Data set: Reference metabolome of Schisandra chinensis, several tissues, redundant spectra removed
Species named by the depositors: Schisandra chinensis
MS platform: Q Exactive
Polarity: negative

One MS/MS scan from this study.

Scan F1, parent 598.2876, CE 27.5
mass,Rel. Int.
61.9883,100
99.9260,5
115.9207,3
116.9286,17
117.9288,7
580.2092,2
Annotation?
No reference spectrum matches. Ranked ion formulas (unconfirmed): C29H44NO12- (score 0.29, explains 41%).
